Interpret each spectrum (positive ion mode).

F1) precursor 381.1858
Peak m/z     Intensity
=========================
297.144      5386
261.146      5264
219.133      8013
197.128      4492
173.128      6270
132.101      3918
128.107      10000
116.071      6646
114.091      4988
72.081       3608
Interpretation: C15H29N2O9+; most likely C15H28N2O9 as [M+H]+. No structure assigned. (p = 0.72). Retention time: 0.8 min.
Annotated peaks: 72.081 = C4H10N+ | 114.091 = C6H12NO+ | 116.071 = C5H10NO2+ | 128.107 = C7H14NO+ | 132.101 = C6H14NO2+ | 173.128 = C8H17N2O2+ | 197.128 = C10H17N2O2+ | 219.133 = C9H19N2O4+ | 261.146 = C11H21N2O5+ | 297.144 = C14H21N2O5+ (loss of CH8O4)

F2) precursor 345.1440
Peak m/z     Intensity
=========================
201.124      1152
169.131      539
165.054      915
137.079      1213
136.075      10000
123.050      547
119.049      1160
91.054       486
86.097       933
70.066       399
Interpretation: [M+H]+ of C18H20N2O5; a weak lead is Tyr-Tyr, NC(Cc1ccc(O)cc1)C(=O)NC(Cc1ccc(O)cc1)C(=O)O or something close to it. (p = 0.63). Retention time: 1.4 min.
Chance of each structure for C18H20N2O5 [M+H]+: Tyr-Tyr, NC(Cc1ccc(O)cc1)C(=O)NC(Cc1ccc(O)cc1)C(=O)O 0.63 | not listed 0.37
Annotated peaks: 86.097 = C5H12N+ | 91.054 = C7H7+ | 119.049 = C8H7O+ | 136.075 = C8H10NO+ | 165.054 = C9H9O3+

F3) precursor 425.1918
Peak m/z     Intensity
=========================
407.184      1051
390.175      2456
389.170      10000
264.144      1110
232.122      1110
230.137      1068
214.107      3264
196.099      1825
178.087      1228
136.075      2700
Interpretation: C20H29N2O8+; most likely C20H28N2O8 as [M+H]+. No structure assigned. This scan alone may not settle the call. (p = 0.81). Retention time: 1.4 min.
Chance of each structure for C20H28N2O8 [M+H]+: O=C(O)C(Cc1ccccc1)NC(=O)C1CCCN1CC(=O)C(O)C(O)C(O)CO (in silico) 0.14 | O=C(O)C(Cc1ccccc1)NC(=O)C1CCCN1CC1(O)OC(CO)C(O)C1O (in silico) 0.05 | not listed 0.81
Annotated peaks: 136.075 = C8H10NO+ | 178.087 = C10H12NO2+ | 196.099 = C13H12N2+• | 214.107 = C10H16NO4+ | 230.137 = C11H20NO4+ | 232.122 = C18H16+• | 264.144 = C11H22NO6+ | 389.170 = C20H25N2O6+ (loss of 2 H2O)

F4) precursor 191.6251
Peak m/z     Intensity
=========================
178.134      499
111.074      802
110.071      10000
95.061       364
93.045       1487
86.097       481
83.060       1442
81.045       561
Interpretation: Unknown. Retention time: 2.5 min.

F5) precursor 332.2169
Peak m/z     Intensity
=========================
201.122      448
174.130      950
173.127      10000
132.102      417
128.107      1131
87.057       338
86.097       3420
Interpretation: [M+H]+ of C15H29N3O5; a weak lead is Ser-Ile-Leu, CCC(C)C(NC(=O)C(N)CO)C(=O)NC(CC(C)C)C(=O)O or something close to it. Likely class: Carboxylic acids and derivatives. (p = 0.51). Retention time: 2.5 min.
Chance of each structure for C15H29N3O5 [M+H]+: Ser-Ile-Ile, CCC(C)C(NC(=O)C(NC(=O)C(N)CO)C(C)CC)C(=O)O 0.16 | Ser-Ile-Leu, CCC(C)C(NC(=O)C(N)CO)C(=O)NC(CC(C)C)C(=O)O 0.10 | Ser-Leu-Leu, CC(C)CC(NC(=O)C(CC(C)C)NC(=O)C(N)CO)C(=O)O 0.04 | Ser-Leu-Ile, CCC(C)C(NC(=O)C(CC(C)C)NC(=O)C(N)CO)C(=O)O 0.04 | not listed 0.66
Annotated peaks: 86.097 = C5H12N+ | 128.107 = C7H14NO+ | 132.102 = C6H14NO2+ | 173.127 = C8H17N2O2+ | 201.122 = C9H17N2O3+

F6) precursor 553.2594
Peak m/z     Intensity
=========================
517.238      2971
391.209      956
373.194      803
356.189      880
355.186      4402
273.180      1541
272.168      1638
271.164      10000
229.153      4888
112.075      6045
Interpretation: Mass differences fit 2 H2O to 517.238, C12H20O10 to 229.153. Retention time: 2.6 min.

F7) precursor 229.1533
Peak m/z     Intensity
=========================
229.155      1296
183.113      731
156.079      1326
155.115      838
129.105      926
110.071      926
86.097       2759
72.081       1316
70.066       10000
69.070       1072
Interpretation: C11H21N2O3+; most likely C11H20N2O3 as [M+H]+. No structure assigned. Likely class: Carboxylic acids and derivatives. (p = 0.80). Retention time: 2.6 min.
Annotated peaks: 69.070 = C5H9+ | 70.066 = C4H8N+ | 72.081 = C4H10N+ | 86.097 = C5H12N+ | 183.113 = C9H15N2O2+ (loss of C2H6O) | 229.155 = C11H21N2O3+ precursor

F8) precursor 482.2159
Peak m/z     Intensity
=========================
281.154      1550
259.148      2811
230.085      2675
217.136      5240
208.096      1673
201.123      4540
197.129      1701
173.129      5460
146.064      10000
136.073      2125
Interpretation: Unknown. Retention time: 2.7 min.

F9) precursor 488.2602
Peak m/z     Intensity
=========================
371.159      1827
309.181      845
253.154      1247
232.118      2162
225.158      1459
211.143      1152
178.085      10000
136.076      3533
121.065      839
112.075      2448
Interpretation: Fragments with one fitting formula: 121.065 C8H9O+. Retention time: 3.1 min.

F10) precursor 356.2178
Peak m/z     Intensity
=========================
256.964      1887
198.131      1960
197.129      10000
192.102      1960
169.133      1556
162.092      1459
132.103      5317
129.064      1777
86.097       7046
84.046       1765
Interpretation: C17H30N3O5+; most likely C17H29N3O5 as [M+H]+. No structure assigned. This scan alone may not settle the call. (p = 0.85). Retention time: 3.3 min.
Chance of each structure for C17H29N3O5 [M+H]+: CCC(C)C(NC(=O)C(NC(=O)C1CCC(=O)N1)C(C)CC)C(=O)O (in silico) 0.05 | CCC(C)C(NC(=O)C1CCC(=O)N1)C(=O)NC(CC(C)C)C(=O)O (in silico) 0.04 | CCC(C)C(NC(=O)C(CC(C)C)NC(=O)C1CCC(=O)N1)C(=O)O (in silico) 0.03 | not listed 0.88
Annotated peaks: 86.097 = C5H12N+ | 169.133 = C9H17N2O+ | 192.102 = C11H14NO2+ | 197.129 = C10H17N2O2+

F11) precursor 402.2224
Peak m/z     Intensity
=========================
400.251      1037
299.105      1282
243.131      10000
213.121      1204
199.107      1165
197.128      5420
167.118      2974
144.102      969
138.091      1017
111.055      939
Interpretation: Fragments with one fitting formula: 167.118 C9H15N2O+, 144.102 C7H14NO2+, 111.055 C5H7N2O+. Retention time: 3.7 min.

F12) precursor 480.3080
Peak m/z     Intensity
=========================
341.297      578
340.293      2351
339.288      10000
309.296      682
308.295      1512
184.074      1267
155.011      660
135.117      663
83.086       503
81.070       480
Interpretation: Ion formula C23H47NO7P+; adduct and structure open. This scan alone may not settle the call. (p = 0.97). Retention time: 6.7 min.
Annotated peaks: 81.070 = C6H9+ | 83.086 = C6H11+ | 135.117 = C10H15+ | 155.011 = C3H8O5P+ | 184.074 = C5H15NO4P+ | 308.295 = C20H38NO+ | 339.288 = C21H39O3+

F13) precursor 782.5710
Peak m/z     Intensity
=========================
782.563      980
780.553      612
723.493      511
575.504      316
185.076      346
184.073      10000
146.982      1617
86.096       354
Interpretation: Ion formula probably C44H81NO8P+. Likely class: Glycerophospholipids. (p = 0.70). Retention time: 7.4 min.
Annotated peaks: 184.073 = C5H15NO4P+ | 723.493 = C41H72O8P+ (loss of C3H9N) | 782.563 = C44H81NO8P+ precursor

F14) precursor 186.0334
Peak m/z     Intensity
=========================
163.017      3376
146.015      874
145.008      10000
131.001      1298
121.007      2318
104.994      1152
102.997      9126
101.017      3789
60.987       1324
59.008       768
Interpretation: Unknown. Retention time: 15.5 min.

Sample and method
Mass spectrometer: impact
This injection: run type: medium control; time: 72 h; medium: Cordwell artificial sputum medium; setting: static 24-well plate, 37 C
Data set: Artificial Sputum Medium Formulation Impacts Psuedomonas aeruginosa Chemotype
Keywords: artificial sputum medium, ASM, Biofilm
